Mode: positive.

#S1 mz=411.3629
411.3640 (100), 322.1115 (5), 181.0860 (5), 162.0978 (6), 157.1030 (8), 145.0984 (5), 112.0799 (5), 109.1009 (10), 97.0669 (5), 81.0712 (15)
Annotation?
The ion is C29H47O+. This scan alone may not settle the call. RT = 629 s.
Chance of each structure for C29H46O [M+H]+: C=C(CCC(C)C1CC1C)C1CCC2C3CC=C4CC(O)CCC4(C)C3CCC12C, p=8%; CC(=CCC(C)C1CC1C)C1CCC2C3CC=C4CC(O)CCC4(C)C3CCC12C, p=8%; Stigmasta-7,22E,25-trien-3beta-ol, C=C(C)C(C=CC(C)C1CCC2C3=CCC4CC(O)CCC4(C)C3CCC21C)CC, p=7%; C=C(C(C)C)C1CC1C(C)C1CCC2C3CC=C4CC(O)CCC4(C)C3CCC12C, p=5%; Calysterol, CC(C)C1=C(CC(C)C2CCC3C4CC=C5CC(O)CCC5(C)C4CCC23C)C1C, p=3%; none of these, p=69%

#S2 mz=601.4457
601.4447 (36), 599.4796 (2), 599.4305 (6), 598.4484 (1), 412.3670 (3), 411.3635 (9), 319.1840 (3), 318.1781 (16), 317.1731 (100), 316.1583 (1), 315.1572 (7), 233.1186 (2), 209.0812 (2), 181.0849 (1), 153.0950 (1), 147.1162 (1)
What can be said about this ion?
Ranked ion formulas (unconfirmed): C32H61N2O8+ (89% of fragment height). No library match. RT = 637 s

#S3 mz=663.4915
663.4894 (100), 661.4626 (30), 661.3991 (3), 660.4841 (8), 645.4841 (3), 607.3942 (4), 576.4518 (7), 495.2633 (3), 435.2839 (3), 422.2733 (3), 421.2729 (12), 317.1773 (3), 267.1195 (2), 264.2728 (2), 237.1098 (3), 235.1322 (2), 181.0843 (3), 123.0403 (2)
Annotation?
Mass differences fit H2O to 645.4841. The ion is C36H68N2NaO7+. This scan alone may not settle the call. RT = 639 s

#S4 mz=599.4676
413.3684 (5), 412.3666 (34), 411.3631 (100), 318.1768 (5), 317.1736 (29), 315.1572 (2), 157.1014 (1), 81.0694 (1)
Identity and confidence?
Peaks explained: 411.3631 C29H47O+, 317.1736 C19H25O4+. C38H63O5+; most likely C38H62O5 as [M+H]+. No structure assigned. RT = 642 s.
Chance of each structure for C38H62O5 [M+H]+: CCC(CCC(C)C1CCC2C3C(=O)C=C4CC(OC(=O)CCCCCCCC(=O)O)CCC4(C)C3CCC12C)C(C)C (in silico), p=15%; none of these, p=85%

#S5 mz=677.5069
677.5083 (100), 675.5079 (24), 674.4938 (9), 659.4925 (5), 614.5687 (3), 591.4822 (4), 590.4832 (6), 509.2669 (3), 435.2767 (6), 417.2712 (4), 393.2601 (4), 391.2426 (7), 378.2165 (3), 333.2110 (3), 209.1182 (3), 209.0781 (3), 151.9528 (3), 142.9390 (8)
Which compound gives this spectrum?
Mass differences fit H2O to 659.4925. Ion formula probably C37H70N2NaO7+. This scan alone may not settle the call. RT = 653 s

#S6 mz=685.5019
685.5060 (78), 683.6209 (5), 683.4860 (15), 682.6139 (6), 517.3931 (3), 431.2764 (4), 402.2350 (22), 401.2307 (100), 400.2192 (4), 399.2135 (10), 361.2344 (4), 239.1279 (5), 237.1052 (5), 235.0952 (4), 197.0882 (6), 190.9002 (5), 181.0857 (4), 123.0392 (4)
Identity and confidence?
Fragments: 401.2307 C22H34NaO5+, 399.2135 C22H32NaO5+. Ion formula probably C40H70NaO7+. RT = 663 s

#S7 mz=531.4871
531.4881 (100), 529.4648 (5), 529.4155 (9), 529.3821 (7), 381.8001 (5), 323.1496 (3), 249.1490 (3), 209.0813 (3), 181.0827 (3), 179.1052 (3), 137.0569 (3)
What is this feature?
The ion is C32H64N2NaO2+. This ion alone may not settle the call. RT = 674 s

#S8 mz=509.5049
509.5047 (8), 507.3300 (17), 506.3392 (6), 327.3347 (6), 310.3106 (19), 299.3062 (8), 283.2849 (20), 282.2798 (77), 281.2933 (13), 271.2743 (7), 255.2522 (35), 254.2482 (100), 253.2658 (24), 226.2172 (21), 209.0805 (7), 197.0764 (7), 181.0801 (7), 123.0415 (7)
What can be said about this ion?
Tentatively N-[2-(tetradecanoylamino)ethyl]hexadecanamide, CCCCCCCCCCCCCCCC(=O)NCCNC(=O)CCCCCCCCCCCCC or a related isomer (C32H64N2O2, [M+H]+). This scan alone may not settle the call. RT = 674 s.
Chance of each structure for C32H64N2O2 [M+H]+: N-[2-(tetradecanoylamino)ethyl]hexadecanamide, CCCCCCCCCCCCCCCC(=O)NCCNC(=O)CCCCCCCCCCCCC, p=60%; none of these, p=40%

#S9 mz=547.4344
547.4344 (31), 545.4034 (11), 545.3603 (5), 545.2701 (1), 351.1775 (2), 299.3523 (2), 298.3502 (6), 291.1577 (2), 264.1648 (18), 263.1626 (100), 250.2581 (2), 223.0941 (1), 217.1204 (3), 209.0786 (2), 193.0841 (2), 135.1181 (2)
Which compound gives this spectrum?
Ranked ion formulas (unconfirmed): C29H59N2O7+ (70% of fragment height). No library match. RT = 675 s

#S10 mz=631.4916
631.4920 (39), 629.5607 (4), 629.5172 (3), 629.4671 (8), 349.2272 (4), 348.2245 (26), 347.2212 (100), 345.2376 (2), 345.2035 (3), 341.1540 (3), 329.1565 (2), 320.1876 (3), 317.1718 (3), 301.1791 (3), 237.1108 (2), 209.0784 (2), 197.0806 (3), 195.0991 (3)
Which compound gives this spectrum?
Ranked ion formulas (unconfirmed): C34H67N2O8+ (85% of fragment height). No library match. RT = 699 s

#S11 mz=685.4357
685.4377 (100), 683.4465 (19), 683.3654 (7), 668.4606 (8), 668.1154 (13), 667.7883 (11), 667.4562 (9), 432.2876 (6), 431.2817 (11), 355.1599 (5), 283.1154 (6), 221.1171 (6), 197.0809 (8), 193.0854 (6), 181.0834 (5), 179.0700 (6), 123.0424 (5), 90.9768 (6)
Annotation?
Ion formula probably C42H63NaO4P+. This ion alone may not settle the call. RT = 712 s

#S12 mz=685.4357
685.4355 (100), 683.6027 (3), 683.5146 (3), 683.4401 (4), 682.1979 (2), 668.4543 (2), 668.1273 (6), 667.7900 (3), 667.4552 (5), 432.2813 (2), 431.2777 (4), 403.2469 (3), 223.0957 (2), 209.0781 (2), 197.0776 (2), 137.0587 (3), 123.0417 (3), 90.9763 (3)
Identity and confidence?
Ion formula probably C42H63NaO4P+. This ion alone may not settle the call. RT = 713 s

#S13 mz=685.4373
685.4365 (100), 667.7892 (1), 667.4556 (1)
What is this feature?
The ion is C42H63NaO4P+. This ion alone may not settle the call. RT = 715 s

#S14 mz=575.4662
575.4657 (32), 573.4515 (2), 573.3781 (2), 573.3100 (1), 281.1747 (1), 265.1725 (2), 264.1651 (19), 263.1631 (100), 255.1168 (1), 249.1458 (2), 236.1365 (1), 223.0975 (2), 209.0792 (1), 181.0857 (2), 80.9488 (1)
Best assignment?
Ranked ion formulas (unconfirmed): C31H63N2O7+ (88% of fragment height). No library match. RT = 715 s

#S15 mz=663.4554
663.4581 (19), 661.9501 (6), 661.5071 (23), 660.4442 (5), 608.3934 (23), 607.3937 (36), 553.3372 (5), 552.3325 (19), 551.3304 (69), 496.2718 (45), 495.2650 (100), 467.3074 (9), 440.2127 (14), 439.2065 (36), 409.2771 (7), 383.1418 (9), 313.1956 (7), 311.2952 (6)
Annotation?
Mass differences fit C4H8 to 607.3937. Fragment formulas: 607.3937 C38H56O4P+, 551.3304 C34H48O4P+, 495.2650 C30H40O4P+, 439.2065 C26H32O4P+, 383.1418 C22H24O4P+. [M+H]+ of C42H63O4P, probably Tris(2,4-di-tert-butylphenyl)phosphate, CC(C)(C)c1ccc(OP(=O)(Oc2ccc(C(C)(C)C)cc2C(C)(C)C)Oc2ccc(C(C)(C)C)cc2C(C)(C)C)c(C(C)(C)C)c1. Class: Organic phosphoric acids and derivatives. RT = 717 s.
Chance of each structure for C42H63O4P [M+H]+: Tris(2,4-di-tert-butylphenyl)phosphate, CC(C)(C)c1ccc(OP(=O)(Oc2ccc(C(C)(C)C)cc2C(C)(C)C)Oc2ccc(C(C)(C)C)cc2C(C)(C)C)c(C(C)(C)C)c1, p=82%; none of these, p=18%

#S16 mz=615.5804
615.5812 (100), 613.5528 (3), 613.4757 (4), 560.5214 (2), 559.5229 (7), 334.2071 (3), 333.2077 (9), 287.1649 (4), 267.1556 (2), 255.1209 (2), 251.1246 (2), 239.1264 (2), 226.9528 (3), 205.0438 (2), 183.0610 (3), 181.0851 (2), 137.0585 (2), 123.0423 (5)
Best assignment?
Likely inorganic or metal-containing ion. This scan alone may not settle the call. RT = 719 s

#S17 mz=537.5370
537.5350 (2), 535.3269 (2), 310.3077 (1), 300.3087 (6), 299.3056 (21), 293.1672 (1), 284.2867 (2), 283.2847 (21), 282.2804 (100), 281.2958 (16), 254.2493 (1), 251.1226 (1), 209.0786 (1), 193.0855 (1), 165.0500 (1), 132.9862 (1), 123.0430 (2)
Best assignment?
Fragments: 299.3056 C18H39N2O+, 282.2804 C18H36NO+, 281.2958 C18H37N2+. Tentatively N-[2-(hexadecanoylamino)ethyl]hexadecanamide, CCCCCCCCCCCCCCCC(=O)NCCNC(=O)CCCCCCCCCCCCCCC or a related isomer (C34H68N2O2, [M+H]+). Class: Fatty Acyls. RT = 720 s.
Chance of each structure for C34H68N2O2 [M+H]+: N-[2-(hexadecanoylamino)ethyl]hexadecanamide, CCCCCCCCCCCCCCCC(=O)NCCNC(=O)CCCCCCCCCCCCCCC, p=68%; none of these, p=32%

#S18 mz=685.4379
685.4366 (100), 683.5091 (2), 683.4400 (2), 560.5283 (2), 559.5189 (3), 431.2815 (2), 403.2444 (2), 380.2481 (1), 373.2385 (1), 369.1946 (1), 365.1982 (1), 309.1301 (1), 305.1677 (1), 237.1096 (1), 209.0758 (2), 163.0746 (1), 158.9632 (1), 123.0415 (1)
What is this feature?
Ion formula probably C42H63NaO4P+. This ion alone may not settle the call. RT = 724 s

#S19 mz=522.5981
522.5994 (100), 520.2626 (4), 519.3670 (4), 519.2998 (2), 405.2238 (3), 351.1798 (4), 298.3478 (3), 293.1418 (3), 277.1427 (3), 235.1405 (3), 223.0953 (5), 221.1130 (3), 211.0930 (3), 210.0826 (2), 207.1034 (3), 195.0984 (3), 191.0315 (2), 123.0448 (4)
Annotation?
Ion formula probably C36H76N+. This scan alone may not settle the call. RT = 732 s

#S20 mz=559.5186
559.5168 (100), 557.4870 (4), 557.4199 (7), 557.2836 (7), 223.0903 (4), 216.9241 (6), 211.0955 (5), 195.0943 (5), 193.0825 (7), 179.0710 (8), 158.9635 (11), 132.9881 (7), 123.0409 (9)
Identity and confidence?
Likely inorganic or metal-containing ion. This scan alone may not settle the call. RT = 755 s

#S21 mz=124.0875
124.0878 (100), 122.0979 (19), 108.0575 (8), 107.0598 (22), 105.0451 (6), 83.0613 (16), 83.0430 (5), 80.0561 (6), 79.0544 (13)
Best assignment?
Mass differences fit NH3 to 107.0598. Main product ions: 108.0575 C5H6N3+, 107.0598 C6H7N2+, 83.0613 C4H7N2+. The ion is C6H10N3+. RT = 788 s

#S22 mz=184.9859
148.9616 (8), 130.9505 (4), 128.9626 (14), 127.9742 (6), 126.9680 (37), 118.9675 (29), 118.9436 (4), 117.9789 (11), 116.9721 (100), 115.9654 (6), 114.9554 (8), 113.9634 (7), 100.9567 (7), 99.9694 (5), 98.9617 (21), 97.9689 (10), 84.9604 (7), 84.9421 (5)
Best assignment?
Likely inorganic or metal-containing ion. RT = 795 s

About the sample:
Species: Homo sapiens
Instrument: maXis
Study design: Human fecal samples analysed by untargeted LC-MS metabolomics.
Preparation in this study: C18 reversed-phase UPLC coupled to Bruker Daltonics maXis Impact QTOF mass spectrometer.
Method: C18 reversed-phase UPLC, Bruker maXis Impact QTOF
Material: feces
Study: ONR - Human- QTOF
